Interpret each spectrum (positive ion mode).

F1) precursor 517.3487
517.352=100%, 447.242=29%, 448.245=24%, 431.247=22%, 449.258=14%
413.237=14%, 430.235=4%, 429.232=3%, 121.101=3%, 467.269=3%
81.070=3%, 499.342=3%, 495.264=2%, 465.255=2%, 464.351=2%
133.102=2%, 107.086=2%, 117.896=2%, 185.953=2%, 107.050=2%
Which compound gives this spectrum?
Ion formula C29H50NaO6+; adduct and structure open. Another ion of the same compound would help confirm this. tR 5.3 min.

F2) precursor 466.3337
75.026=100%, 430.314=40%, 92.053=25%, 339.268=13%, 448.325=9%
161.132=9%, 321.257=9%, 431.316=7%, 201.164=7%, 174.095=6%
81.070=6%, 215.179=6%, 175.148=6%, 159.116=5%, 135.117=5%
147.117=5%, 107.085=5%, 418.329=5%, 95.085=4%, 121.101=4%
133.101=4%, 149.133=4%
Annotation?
Tentatively CSCCNC(=O)CCC(C)C1CCC2C3CCC4CC(O)CCC4(C)C3CC(O)C12C or a related isomer (C27H47NO3S, [M+H]+). Class: Steroids and steroid derivatives. Estimated probability 0.52. tR 5.3 min.
Possible structures for C27H47NO3S [M+H]+ (probability): CSCCNC(=O)CCC(C)C1CCC2C3CCC4CC(O)CCC4(C)C3CC(O)C12C, p=0.27 | CSCCNC(=O)CCC(C)C1CCC2C3C(O)CC4CC(O)CCC4(C)C3CCC12C, p=0.19 | none of these, p=0.54
Peaks: m/z 448.325 C27H46NO2S+ (loss of H2O) | m/z 430.314 C27H44NOS+ (loss of 2 H2O) | m/z 339.268 C24H35O+ (loss of C3H13NO2S) | m/z 321.257 C24H33+ (loss of C3H15NO3S) | m/z 215.179 C16H23+ | m/z 201.164 C15H21+ | m/z 175.148 C13H19+ | m/z 174.095 C8H16NOS+ | m/z 161.132 C12H17+ | m/z 159.116 C12H15+ | m/z 147.117 C11H15+ | m/z 135.117 C10H15+ | m/z 107.085 C8H11+ | m/z 95.085 C7H11+ | m/z 92.053 C3H10NS+ | m/z 81.070 C6H9+ | m/z 75.026 C3H7S+

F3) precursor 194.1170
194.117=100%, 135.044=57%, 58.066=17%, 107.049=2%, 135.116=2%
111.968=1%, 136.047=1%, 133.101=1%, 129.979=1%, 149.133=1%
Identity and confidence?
Tentatively (4-carboxyphenyl)methyl-trimethylazanium, C[N+](C)(C)Cc1ccc(C(=O)O)cc1 (C11H16NO2, [M]+). Estimated probability 0.58. tR 5.3 min.
Possible structures for C11H16NO2 [M]+ (probability): (4-carboxyphenyl)methyl-trimethylazanium, C[N+](C)(C)Cc1ccc(C(=O)O)cc1, p=0.58 | (3-carboxyphenyl)methyl-trimethylazanium, C[N+](C)(C)Cc1cccc(C(=O)O)c1, p=0.06 | none of these, p=0.36
Peaks: m/z 194.117 C11H16NO2+ precursor | m/z 135.044 C8H7O2+ (loss of C3H9N) | m/z 107.049 C7H7O+ (loss of C4H9NO) | m/z 58.066 C3H8N+ (loss of C8H8O2)

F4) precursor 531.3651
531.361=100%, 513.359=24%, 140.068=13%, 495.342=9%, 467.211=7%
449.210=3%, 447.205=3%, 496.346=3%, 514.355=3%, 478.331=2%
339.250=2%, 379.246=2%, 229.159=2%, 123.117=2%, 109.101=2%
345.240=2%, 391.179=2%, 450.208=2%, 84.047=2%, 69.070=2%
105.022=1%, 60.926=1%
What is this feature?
Small ions: 123.117 C9H15+, 109.101 C8H13+, 69.070 C5H9+. tR 5.3 min.

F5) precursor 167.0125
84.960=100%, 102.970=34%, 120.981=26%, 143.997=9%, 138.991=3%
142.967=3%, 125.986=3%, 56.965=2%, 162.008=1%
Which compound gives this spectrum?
Reads as inorganic or metal-containing ion. Estimated probability 0.80. tR 5.3 min.

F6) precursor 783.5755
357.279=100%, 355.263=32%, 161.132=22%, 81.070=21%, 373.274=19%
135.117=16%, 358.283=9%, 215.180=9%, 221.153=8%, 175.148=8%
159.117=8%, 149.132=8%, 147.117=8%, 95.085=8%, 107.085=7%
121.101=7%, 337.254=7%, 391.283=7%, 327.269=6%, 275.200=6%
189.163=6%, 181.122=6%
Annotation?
Tentative composition C48H79O8+. Estimated probability 0.58. tR 5.2 min.
Possible structures for C48H78O8 [M+H]+ (probability): CC(CCC(=O)O)C1CCC2C3C(O)CC4CC(OC(=O)CCC(C)C5CCC6C7C(O)CC8CC(O)CCC8(C)C7CC(O)C56C)CCC4(C)C3CCC12C, p=0.08 | CC(CCC(=O)OC1CCC2(C)C(C1)CC(O)C1C2CC(O)C2(C)C(C(C)CCC(=O)O)CCC12)C1CCC2C3CCC4CC(O)CCC4(C)C3CC(O)C12C, p=0.03 | none of these, p=0.89
Peaks: m/z 391.283 C24H39O4+ | m/z 373.274 C24H37O3+ | m/z 357.279 C24H37O2+ | m/z 355.263 C24H35O2+ | m/z 337.254 C24H33O+ | m/z 327.269 C23H35O+ | m/z 275.200 C18H27O2+ | m/z 221.153 C14H21O2+ | m/z 215.180 C16H23+ | m/z 189.163 C14H21+ | m/z 181.122 C11H17O2+ | m/z 175.148 C13H19+ | m/z 161.132 C12H17+ | m/z 159.117 C12H15+ | m/z 149.132 C11H17+ | m/z 147.117 C11H15+ | m/z 135.117 C10H15+ | m/z 121.101 C9H13+ | m/z 107.085 C8H11+ | m/z 95.085 C7H11+ | m/z 81.070 C6H9+

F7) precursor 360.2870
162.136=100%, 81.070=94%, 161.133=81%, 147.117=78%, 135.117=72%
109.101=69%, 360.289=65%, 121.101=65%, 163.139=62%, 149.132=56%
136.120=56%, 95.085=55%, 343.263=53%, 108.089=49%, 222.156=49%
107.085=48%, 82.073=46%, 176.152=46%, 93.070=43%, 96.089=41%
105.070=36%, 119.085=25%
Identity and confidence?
Tentative composition C23H38NO2+. This scan alone may not settle the call. Estimated probability 0.57. tR 5.2 min.
Peaks: m/z 360.289 C23H38NO2+ precursor | m/z 343.263 C23H35O2+ (loss of NH3) | m/z 161.133 C12H17+ (loss of C11H21NO2) | m/z 149.132 C11H17+ | m/z 147.117 C11H15+ | m/z 135.117 C10H15+ | m/z 121.101 C9H13+ | m/z 119.085 C9H11+ | m/z 109.101 C8H13+ | m/z 107.085 C8H11+ | m/z 105.070 C8H9+ | m/z 95.085 C7H11+ | m/z 93.070 C7H9+ | m/z 81.070 C6H9+

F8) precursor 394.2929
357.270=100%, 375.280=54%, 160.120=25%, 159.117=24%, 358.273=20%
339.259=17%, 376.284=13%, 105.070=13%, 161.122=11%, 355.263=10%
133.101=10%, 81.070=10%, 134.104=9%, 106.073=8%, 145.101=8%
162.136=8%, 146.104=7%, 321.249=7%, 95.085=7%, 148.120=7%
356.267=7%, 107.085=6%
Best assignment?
Small ions: 159.117 C12H15+, 145.101 C11H13+, 133.101 C10H13+, 107.085 C8H11+, 105.070 C8H9+, 95.085 C7H11+, 81.070 C6H9+. tR 5.3 min.

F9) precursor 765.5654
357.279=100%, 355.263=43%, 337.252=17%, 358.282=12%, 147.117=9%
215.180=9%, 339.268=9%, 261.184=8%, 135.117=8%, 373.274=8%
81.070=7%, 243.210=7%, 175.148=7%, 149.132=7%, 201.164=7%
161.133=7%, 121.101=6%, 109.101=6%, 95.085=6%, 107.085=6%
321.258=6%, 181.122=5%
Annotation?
Tentatively CC(CCC(=O)OC1CCC2(C)C(C1)CC(O)C1C2CCC2(C)C(C(C)CCC(=O)O)CCC12)C1CCC2C3C(=O)CC4CC(O)CCC4(C)C3CCC12C or a related isomer (C48H76O7, [M+H]+). Class: Steroids and steroid derivatives. This scan alone may not settle the call. Estimated probability 0.51. tR 5.3 min.
Possible structures (probability): CC(CCC(=O)OC1CCC2(C)C(C1)CC(O)C1C2CCC2(C)C(C(C)CCC(=O)O)CCC12)C1CCC2C3C(=O)CC4CC(O)CCC4(C)C3CCC12C as [M+H]+, p=0.22 | CC(CCC(=O)O)C1CCC2C3C(O)CC4CC(OC(=O)CCC(C)C5CCC6C7C(O)CC8CC(O)CCC8(C)C7CC(O)C56C)CCC4(C)C3CCC12C as [M+H-H2O]+, p=0.07 | CC(CCC(=O)OC1CCC2(C)C(CCC3C2CC(O)C2(C)C(C(C)CCC(=O)O)CCC32)C1)C1CCC2C3CCC4CC(O)CCC4(C)C3CC(=O)C12C as [M+H]+, p=0.04 | none of these, p=0.67
Peaks: m/z 373.274 C24H37O3+ | m/z 357.279 C24H37O2+ | m/z 355.263 C24H35O2+ | m/z 339.268 C24H35O+ | m/z 337.252 C24H33O+ | m/z 321.258 C24H33+ | m/z 261.184 C17H25O2+ | m/z 243.210 C18H27+ | m/z 215.180 C16H23+ | m/z 201.164 C15H21+ | m/z 181.122 C11H17O2+ | m/z 175.148 C13H19+ | m/z 161.133 C12H17+ | m/z 149.132 C11H17+ | m/z 147.117 C11H15+ | m/z 135.117 C10H15+ | m/z 121.101 C9H13+ | m/z 109.101 C8H13+ | m/z 107.085 C8H11+ | m/z 95.085 C7H11+ | m/z 81.070 C6H9+

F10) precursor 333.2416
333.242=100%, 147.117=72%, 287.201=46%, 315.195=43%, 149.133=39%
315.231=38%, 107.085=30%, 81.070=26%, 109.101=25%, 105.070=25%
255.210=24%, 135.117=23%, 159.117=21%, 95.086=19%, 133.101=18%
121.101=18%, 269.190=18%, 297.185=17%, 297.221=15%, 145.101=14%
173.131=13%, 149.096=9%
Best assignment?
Ion C21H33O3+, likely [M+H]+ of C21H32O3; structure open. Estimated probability 0.71. tR 5.2 min.
Possible structures for C21H32O3 [M+H]+ (probability): 5beta-dihydrodeoxycorticosterone, CC12CCC(=O)CC1CCC1C2CCC2(C)C(C(=O)CO)CCC12, p=0.22 | Alfaxalone, CC(=O)C1CCC2C3CCC4CC(O)CCC4(C)C3C(=O)CC12C, p=0.20 | CC(=O)C12OC1CC1C3CCC4CC(O)CCC4(C)C3CCC12C, p=0.05 | none of these, p=0.53
Peaks: m/z 333.242 C21H33O3+ precursor | m/z 315.231 C21H31O2+ (loss of H2O) | m/z 297.221 C21H29O+ (loss of 2 H2O) | m/z 287.201 C19H27O2+ (loss of C2H6O) | m/z 269.190 C19H25O+ (loss of C2H8O2) | m/z 255.210 C19H27+ (loss of C2H6O3) | m/z 159.117 C12H15+ (loss of C9H18O3) | m/z 149.133 C11H17+ (loss of C10H16O3) | m/z 149.096 C10H13O+ (loss of C11H20O2) | m/z 147.117 C11H15+ (loss of C10H18O3) | m/z 145.101 C11H13+ (loss of C10H20O3) | m/z 135.117 C10H15+ (loss of C11H18O3) | m/z 133.101 C10H13+ | m/z 121.101 C9H13+ | m/z 109.101 C8H13+ | m/z 107.085 C8H11+ | m/z 105.070 C8H9+ | m/z 95.086 C7H11+ | m/z 81.070 C6H9+

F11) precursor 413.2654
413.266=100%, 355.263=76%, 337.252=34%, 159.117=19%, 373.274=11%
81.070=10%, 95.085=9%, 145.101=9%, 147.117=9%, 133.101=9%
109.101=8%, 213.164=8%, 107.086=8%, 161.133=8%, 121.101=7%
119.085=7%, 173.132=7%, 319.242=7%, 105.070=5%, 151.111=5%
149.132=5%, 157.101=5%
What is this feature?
Ion C24H38NaO4+, likely [M+Na]+ of C24H38O4; structure open. Class: Steroids and steroid derivatives. Estimated probability 0.99. tR 5.3 min.
Possible structures for C24H38O4 [M+Na]+ (probability): Apocholic acid, CC(CCC(=O)O)C1CCC2=C3CCC4CC(O)CCC4(C)C3CC(O)C21C, p=0.21 | 3a,7k-chenodeoxy-cholic-acid, CC(CCC(=O)O)C1CCC2C3C(=O)CC4CC(O)CCC4(C)C3CCC12C, p=0.19 | 6beta-Hydroxy-3-oxo-5beta-cholan-24-oic Acid, CC(CCC(=O)O)C1CCC2C3CC(O)C4CC(=O)CCC4(C)C3CCC12C, p=0.06 | 3beta-Hydroxy-11-oxo-5beta-cholan-24-oic Acid, CC(CCC(=O)O)C1CCC2C3CCC4CC(O)CCC4(C)C3C(=O)CC12C, p=0.06 | none of these, p=0.48
Peaks: m/z 413.266 C24H38NaO4+ precursor | m/z 373.274 C24H37O3+ (loss of HNaO) | m/z 355.263 C24H35O2+ (loss of H3NaO2) | m/z 337.252 C24H33O+ (loss of H5NaO3) | m/z 319.242 C24H31+ (loss of H7NaO4) | m/z 213.164 C16H21+ | m/z 173.132 C13H17+ | m/z 161.133 C12H17+ | m/z 159.117 C12H15+ | m/z 157.101 C12H13+ | m/z 151.111 C10H15O+ | m/z 149.132 C11H17+ | m/z 147.117 C11H15+ | m/z 145.101 C11H13+ | m/z 133.101 C10H13+ | m/z 121.101 C9H13+ | m/z 119.085 C9H11+ | m/z 109.101 C8H13+ | m/z 107.086 C8H11+ | m/z 105.070 C8H9+ | m/z 95.085 C7H11+ | m/z 81.070 C6H9+

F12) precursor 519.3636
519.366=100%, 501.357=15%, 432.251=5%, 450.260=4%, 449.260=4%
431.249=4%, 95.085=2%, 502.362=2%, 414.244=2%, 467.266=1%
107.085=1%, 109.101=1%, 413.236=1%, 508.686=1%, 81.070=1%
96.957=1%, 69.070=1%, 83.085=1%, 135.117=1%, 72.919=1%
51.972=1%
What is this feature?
Ion C29H52NaO6+, likely [M+Na]+ of C29H52O6; structure open. tR 5.2 min.

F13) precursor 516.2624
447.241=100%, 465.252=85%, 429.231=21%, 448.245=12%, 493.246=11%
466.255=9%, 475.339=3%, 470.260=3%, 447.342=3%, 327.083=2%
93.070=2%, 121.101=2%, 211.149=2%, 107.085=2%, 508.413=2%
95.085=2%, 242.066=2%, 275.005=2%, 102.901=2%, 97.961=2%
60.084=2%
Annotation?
Formula candidates: C25H42NO8S+ (74% of fragment height). If C25H42NO8S+: fragment formulas: 447.241 C22H39O7S+, 429.231 C22H37O6S+. tR 5.2 min.

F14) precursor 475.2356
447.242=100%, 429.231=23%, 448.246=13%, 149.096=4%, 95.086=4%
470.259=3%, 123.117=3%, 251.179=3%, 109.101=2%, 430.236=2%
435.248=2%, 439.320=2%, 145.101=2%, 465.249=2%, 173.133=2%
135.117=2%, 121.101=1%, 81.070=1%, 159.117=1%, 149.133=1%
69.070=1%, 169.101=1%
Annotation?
Losses from the precursor: CO to 447.242, CH2O2 to 429.231. Formula candidates: C23H39O8S+ (78% of fragment height). tR 5.3 min.

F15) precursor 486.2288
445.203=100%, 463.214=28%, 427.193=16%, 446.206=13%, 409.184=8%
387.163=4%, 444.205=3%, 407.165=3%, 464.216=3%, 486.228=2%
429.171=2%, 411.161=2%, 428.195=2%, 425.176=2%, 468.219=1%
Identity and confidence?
No annotation. tR 5.3 min.

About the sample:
Organism or sample type: Rattus norvegicus
Instrument: maXis
Preparation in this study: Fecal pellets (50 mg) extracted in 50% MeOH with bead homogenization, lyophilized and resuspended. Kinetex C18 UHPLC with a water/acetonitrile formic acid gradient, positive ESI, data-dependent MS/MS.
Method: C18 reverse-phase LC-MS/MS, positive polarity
Material: feces
Title: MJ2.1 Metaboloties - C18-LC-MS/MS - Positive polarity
Tags: MJ2.1 metabolites
Accession: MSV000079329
